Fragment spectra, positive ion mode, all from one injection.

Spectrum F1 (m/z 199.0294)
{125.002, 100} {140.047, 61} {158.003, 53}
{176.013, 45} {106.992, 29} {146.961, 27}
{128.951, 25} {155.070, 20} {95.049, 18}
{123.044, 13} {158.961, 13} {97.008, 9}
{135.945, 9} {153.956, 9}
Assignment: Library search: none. No formula scored well. Low-mass fragments fit 123.044 C7H7O2+. It comes off at 2.8 min.

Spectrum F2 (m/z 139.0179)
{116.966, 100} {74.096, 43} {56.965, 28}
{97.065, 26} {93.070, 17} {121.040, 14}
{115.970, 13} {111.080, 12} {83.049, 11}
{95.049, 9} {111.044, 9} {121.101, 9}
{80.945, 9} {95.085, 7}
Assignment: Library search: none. No formula scored well. It comes off at 2.9 min.

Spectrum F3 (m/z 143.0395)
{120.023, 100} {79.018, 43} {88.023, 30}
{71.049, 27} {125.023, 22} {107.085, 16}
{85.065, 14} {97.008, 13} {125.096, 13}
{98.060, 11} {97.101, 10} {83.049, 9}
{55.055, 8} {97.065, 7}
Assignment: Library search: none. No formula scored well. Low-mass fragments fit 98.060 C5H8NO+, 97.065 C6H9O+, 83.049 C5H7O+, 71.049 C4H7O+. It comes off at 2.8 min.

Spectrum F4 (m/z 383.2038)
{383.204, 100} [C18H32NaO7+ precursor] {365.193, 9} [C18H30NaO6+ (loss of H2O)] {325.162, 3} [C15H26NaO6+ (loss of C3H6O)]
{234.989, 2} {365.155, 2} {307.152, 2} [C15H24NaO5+ (loss of C3H8O2)]
{231.026, 2} {353.194, 2} [C17H30NaO6+ (loss of CH2O)] {239.036, 1}
{366.195, 1} {181.050, 1} [C9H9O4+] {70.028, 1}
{99.044, 1} [C5H7O2+] {140.068, 1}
Assignment: Likely formula C18H32O7 ([M+Na]+, ion C18H32NaO7+). It comes off at 2.7 min.

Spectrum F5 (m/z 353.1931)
{353.193, 100} [C17H30NaO6+ precursor] {335.183, 3} [C17H28NaO5+ (loss of H2O)] {335.146, 2}
{123.043, 1} [C7H7O2+] {181.049, 1} [C9H9O4+]
Assignment: Likely formula C17H30O6 ([M+Na]+, ion C17H30NaO6+). It comes off at 2.8 min.

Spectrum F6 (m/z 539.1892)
{539.187, 100} [C27H32NaO10+ precursor] {175.036, 29} [C8H8NaO3+] {219.101, 2} [C13H15O3+]
{491.166, 2} [C26H28NaO8+ (loss of CH4O2)] {185.080, 1} [C9H13O4+] {140.068, 1}
{267.155, 1} {329.082, 1} {181.050, 1}
Assignment: Tentative composition C27H32NaO10+. It comes off at 2.9 min.
Candidates for C27H32O10 [M+Na]+, with the chance of each: COc1cc(C(O)C(CO)Oc2ccc(C(O)C(CO)c3ccc(O)c(OC)c3)cc2OC)ccc1O: 0.29; none of these: 0.71

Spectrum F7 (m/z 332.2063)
{149.060, 100} [C9H9O2+] {137.060, 14} [C8H9O2+] {151.075, 11} [C9H11O2+]
{167.070, 10} [C9H11O3+] {105.033, 8} [C7H5O+] {291.120, 8}
{163.075, 7} [C10H11O2+] {159.077, 6} {113.060, 5} [C6H9O2+]
{269.138, 5} [C14H21O5+ (loss of C2H9NO)] {150.063, 5} {189.091, 5}
{109.065, 5} [C7H9O+] {176.103, 5}
Assignment: Tentative composition C16H30NO6+. A better scan would help confirm this. It comes off at 2.7 min.

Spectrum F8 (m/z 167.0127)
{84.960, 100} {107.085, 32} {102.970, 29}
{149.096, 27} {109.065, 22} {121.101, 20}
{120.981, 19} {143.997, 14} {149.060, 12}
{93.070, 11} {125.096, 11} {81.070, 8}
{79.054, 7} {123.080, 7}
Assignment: Reads as inorganic or metal-containing ion. A better scan would help confirm this. It comes off at 2.7 min.

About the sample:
MS platform: Q Exactive
Study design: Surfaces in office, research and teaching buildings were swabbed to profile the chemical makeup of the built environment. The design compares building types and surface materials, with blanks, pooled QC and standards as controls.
Method: C18 positive ESI Q Exactive Plus
Run type: blank
Data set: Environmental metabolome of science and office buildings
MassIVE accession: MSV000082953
